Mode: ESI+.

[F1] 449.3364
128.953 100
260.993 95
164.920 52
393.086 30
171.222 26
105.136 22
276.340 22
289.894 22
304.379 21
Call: Tentative composition C26H45N2O4+. A better scan would help confirm this. Retention time: 13.3 min.

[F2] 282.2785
282.279 100 C18H36NO+ precursor
247.242 34 C18H31+ loss of H2O + NH3
265.253 32 C18H33O+ loss of NH3
97.101 12 C7H13+
135.117 11 C10H15+
149.132 10 C11H17+
114.091 10 C6H12NO+
111.117 9 C8H15+
128.107 8 C7H14NO+
95.085 8 C7H11+
163.148 7
142.123 6 C8H16NO+
109.101 6 C8H13+
121.101 6 C9H13+
Call: Tentatively the lipid FA 18:1 amide (C18H35NO, [M+H]+). Estimated probability 0.61. Retention time: 13.1 min.

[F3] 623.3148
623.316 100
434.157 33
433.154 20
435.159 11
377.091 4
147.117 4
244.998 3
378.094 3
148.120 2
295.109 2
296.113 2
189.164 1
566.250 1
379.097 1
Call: Tentative composition C33H51O7P2+. What was isolated is the M+2 isotope of that ion. Retention time: 12.2 min.

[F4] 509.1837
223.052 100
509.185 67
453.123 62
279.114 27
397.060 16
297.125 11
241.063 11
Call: Likely metal adduct ion. Estimated probability 0.66. Retention time: 12.2 min.

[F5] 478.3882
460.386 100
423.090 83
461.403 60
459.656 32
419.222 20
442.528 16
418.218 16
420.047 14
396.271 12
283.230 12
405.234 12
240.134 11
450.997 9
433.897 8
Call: Tentative composition C29H52NO4+. A better scan would help confirm this. Retention time: 12.0 min.

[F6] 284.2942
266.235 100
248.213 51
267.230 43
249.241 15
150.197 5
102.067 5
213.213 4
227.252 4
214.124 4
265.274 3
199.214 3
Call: Tentative composition C18H38NO+. A better scan would help confirm this. Retention time: 12.4 min.

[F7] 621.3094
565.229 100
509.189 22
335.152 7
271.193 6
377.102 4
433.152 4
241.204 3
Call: Composition C33H51O7P2+; not identified further. A better scan would help confirm this. Some main peaks are unassigned, so the spectrum may be mixed. Retention time: 13.0 min.

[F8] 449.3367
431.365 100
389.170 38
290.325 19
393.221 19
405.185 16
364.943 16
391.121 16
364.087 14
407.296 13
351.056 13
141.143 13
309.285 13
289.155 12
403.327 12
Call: Tentative composition C26H45N2O4+. A better scan would help confirm this. Some main peaks are unassigned, so the spectrum may be mixed. Retention time: 13.0 min.

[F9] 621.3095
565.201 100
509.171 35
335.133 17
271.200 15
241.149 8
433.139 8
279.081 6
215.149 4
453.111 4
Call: Composition C33H51O7P2+; not identified further. A better scan would help confirm this. Some main peaks are unassigned, so the spectrum may be mixed. Retention time: 12.7 min.

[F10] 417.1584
361.096 100 C15H23O6P2+ loss of C4H8
279.117 31
335.157 29
305.006 20
215.141 11
228.992 10
223.029 9 C7H13O4P2+
147.023 8
211.008 5
165.082 5
271.334 4
387.212 3
Call: [M+H]+ of C19H30O6P2; best candidate, uncertain: CC(C)(C)c1ccc(OP2OCC3(COP(O)OC3)CO2)c(C(C)(C)C)c1. A better scan would help confirm this. Estimated probability 0.53. Retention time: 12.6 min.
Chance of each structure for C19H30O6P2 [M+H]+: CC(C)(C)c1ccc(OP2OCC3(COP(O)OC3)CO2)c(C(C)(C)C)c1 (0.53); other (0.47)

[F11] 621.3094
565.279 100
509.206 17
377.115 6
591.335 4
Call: Composition C33H51O7P2+; not identified further. A better scan would help confirm this. Retention time: 12.8 min.

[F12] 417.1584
417.159 100 C19H31O6P2+ precursor
229.003 16 C5H11O6P2+
361.096 12 C15H23O6P2+ loss of C4H8
147.117 9 C11H15+
147.021 7 C5H8O3P+
165.031 5
305.034 5 C11H15O6P2+
117.010 4
223.052 3 C11H12O3P+
279.115 3 C15H20O3P+
210.992 3 C5H9O5P2+
215.143 2 C15H19O+
189.164 2 C14H21+
215.083 1 C10H16O3P+
Call: [M+H]+ of C19H30O6P2; best candidate, uncertain: CC(C)(C)c1ccc(OP2OCC3(COP(O)OC3)CO2)c(C(C)(C)C)c1. Estimated probability 0.58. Retention time: 12.6 min.
Chance of each structure for C19H30O6P2 [M+H]+: CC(C)(C)c1ccc(OP2OCC3(COP(O)OC3)CO2)c(C(C)(C)C)c1 (0.58); other (0.42)

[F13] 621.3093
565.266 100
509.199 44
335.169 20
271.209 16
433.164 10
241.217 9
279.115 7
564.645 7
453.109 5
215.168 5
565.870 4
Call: Composition C33H51O7P2+; not identified further. A better scan would help confirm this. Retention time: 12.3 min.

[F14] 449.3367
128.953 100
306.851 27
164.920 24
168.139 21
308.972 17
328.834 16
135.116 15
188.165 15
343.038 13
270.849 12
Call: Composition C26H45N2O4+; not identified further. A better scan would help confirm this. Retention time: 13.0 min.

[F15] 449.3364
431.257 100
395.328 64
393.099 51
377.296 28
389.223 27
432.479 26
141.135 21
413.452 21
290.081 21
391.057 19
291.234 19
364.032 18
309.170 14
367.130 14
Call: Tentative composition C26H45N2O4+. A better scan would help confirm this. Some main peaks are unassigned, so the spectrum may be mixed. Retention time: 13.3 min.

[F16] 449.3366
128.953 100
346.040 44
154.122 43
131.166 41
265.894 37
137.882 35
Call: Tentative composition C26H45N2O4+. A better scan would help confirm this. Retention time: 11.6 min.

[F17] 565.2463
509.185 100 C25H35O7P2+ loss of C4H8
223.052 75 C11H12O3P+
279.114 62 C15H20O3P+
453.122 58 C21H27O7P2+
271.205 39 C19H27O+
565.248 33 C29H43O7P2+ precursor
215.143 32 C15H19O+
335.177 16 C19H28O3P+
397.060 11 C17H19O7P2+
377.091 10 C15H23O7P2+
159.080 9 C11H11O+
241.062 9 C11H14O4P+
297.125 9 C15H22O4P+
193.041 8
Call: Tentative composition C29H43O7P2+. Estimated probability 0.58. Retention time: 12.2 min.

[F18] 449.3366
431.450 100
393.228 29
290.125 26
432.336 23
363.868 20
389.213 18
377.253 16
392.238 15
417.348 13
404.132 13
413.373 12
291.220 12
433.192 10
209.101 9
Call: Tentative composition C26H45N2O4+. A better scan would help confirm this. Some main peaks are unassigned, so the spectrum may be mixed. Retention time: 11.8 min.

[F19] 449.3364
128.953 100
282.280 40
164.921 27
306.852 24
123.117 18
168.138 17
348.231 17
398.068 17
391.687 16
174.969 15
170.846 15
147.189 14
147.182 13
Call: Tentative composition C26H45N2O4+. A better scan would help confirm this. Retention time: 12.7 min.

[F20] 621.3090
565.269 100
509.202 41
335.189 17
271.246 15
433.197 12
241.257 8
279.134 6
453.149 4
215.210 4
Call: Composition C33H51O7P2+; not identified further. A better scan would help confirm this. Some main peaks are unassigned, so the spectrum may be mixed. Retention time: 12.0 min.

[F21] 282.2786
282.279 100 C18H36NO+ precursor
265.253 26 C18H33O+ loss of NH3
247.242 25 C18H31+ loss of H2O + NH3
97.101 6 C7H13+
135.117 6 C10H15+
149.133 5 C11H17+
114.091 5 C6H12NO+
128.107 5 C7H14NO+
111.117 4 C8H15+
95.085 4 C7H11+
163.148 4
109.101 4 C8H13+
142.123 4 C8H16NO+
121.101 3 C9H13+
Call: Tentatively the lipid FA 18:1 amide (C18H35NO, [M+H]+). Estimated probability 0.61. Retention time: 11.9 min.

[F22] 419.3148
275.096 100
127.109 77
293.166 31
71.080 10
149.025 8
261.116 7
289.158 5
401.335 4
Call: Tentative composition C26H43O4+. A better scan would help confirm this. Some main peaks are unassigned, so the spectrum may be mixed. Retention time: 13.3 min.

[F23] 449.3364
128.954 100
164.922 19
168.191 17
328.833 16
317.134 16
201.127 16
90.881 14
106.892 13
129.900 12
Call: Composition C26H45N2O4+; not identified further. A better scan would help confirm this. Retention time: 13.1 min.

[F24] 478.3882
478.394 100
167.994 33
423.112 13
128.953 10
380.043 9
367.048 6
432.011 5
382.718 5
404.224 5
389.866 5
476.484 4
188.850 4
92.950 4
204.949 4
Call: Tentative composition C29H52NO4+. A better scan would help confirm this. Retention time: 12.0 min.

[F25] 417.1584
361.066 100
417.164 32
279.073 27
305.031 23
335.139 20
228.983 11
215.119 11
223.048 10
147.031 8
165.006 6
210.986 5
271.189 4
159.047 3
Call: Tentative composition C19H31O6P2+. A better scan would help confirm this. Some main peaks are unassigned, so the spectrum may be mixed. Retention time: 12.5 min.

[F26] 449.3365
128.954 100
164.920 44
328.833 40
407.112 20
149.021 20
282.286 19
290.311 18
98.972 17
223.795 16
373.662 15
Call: Tentative composition C26H45N2O4+. A better scan would help confirm this. Retention time: 12.5 min.

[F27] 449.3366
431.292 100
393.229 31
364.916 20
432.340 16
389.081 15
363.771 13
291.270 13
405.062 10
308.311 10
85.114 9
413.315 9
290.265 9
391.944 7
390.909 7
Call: Tentative composition C26H45N2O4+. A better scan would help confirm this. Retention time: 11.6 min.

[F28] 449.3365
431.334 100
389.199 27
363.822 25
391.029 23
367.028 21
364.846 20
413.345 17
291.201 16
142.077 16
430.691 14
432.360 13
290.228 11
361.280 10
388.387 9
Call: Tentative composition C26H45N2O4+. A better scan would help confirm this. Retention time: 12.5 min.

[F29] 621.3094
621.310 100 C33H51O7P2+ precursor
509.185 18 C25H35O7P2+
565.248 13 C29H43O7P2+ loss of C4H8
117.010 13
377.091 11 C15H23O7P2+
453.123 6 C21H27O7P2+
433.154 6 C19H31O7P2+
535.238 6 C28H41O6P2+ loss of C5H10O
271.206 6 C19H27O+
279.115 5 C15H20O3P+
363.172 4 C20H28O4P+
223.052 4 C11H12O3P+
335.177 4 C19H28O3P+
321.029 3 C11H15O7P2+
Call: [M+H]+ of C33H50O7P2; best candidate, uncertain: CC(C)(C)c1ccc(OP2OCC3(CO2)COP(=O)(Oc2ccc(C(C)(C)C)cc2C(C)(C)C)OC3)c(C(C)(C)C)c1. Estimated probability 0.55. Retention time: 12.9 min.
Chance of each structure for C33H50O7P2 [M+H]+: CC(C)(C)c1ccc(OP2OCC3(CO2)COP(=O)(Oc2ccc(C(C)(C)C)cc2C(C)(C)C)OC3)c(C(C)(C)C)c1 (0.55); other (0.45)

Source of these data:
Organism: Homo sapiens
Study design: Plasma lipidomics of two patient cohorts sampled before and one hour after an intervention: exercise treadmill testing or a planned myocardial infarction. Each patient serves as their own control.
Extract: modified Folch chloroform/methanol
Method: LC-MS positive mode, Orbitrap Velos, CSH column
Material: plasma
Study: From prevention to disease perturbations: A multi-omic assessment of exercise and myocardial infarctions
